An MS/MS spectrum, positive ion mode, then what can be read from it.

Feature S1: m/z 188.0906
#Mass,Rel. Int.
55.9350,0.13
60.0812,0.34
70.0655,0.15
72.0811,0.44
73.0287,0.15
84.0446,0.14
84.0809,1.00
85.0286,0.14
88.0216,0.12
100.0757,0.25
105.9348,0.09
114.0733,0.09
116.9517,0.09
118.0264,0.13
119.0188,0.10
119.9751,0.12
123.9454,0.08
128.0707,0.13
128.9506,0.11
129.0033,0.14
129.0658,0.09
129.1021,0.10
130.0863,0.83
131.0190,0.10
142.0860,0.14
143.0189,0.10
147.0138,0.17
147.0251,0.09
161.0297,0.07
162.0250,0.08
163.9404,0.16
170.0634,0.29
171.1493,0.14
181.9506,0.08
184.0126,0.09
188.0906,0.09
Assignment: Mass differences fit CH2O2 to 142.0860, C2H4O2 to 128.0707. Fragments with one fitting formula: 129.0658 C5H9N2O2+, 85.0286 C4H5O2+, 84.0809 C5H10N+, 84.0446 C4H6NO+, 73.0287 C3H5O2+, 72.0811 C4H10N+, 70.0655 C4H8N+, 60.0812 C3H10N+. Possible markers: 84.0809 (lysine or pipecolate immonium). Ranked ion formulas (unconfirmed): C8H14NO4+ (score 0.49, explains 67%). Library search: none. Observed at 15 s.

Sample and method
Source: Mus musculus
Mass spectrometer: Q Exactive
Study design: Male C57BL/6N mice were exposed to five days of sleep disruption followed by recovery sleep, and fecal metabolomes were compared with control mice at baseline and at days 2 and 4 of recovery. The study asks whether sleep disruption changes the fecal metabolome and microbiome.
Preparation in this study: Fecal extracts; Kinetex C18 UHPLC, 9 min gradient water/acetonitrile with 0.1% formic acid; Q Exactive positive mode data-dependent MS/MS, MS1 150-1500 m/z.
Material: feces
Method: C18 UHPLC, Q Exactive, positive mode
Strain: C57BL/6N
Project: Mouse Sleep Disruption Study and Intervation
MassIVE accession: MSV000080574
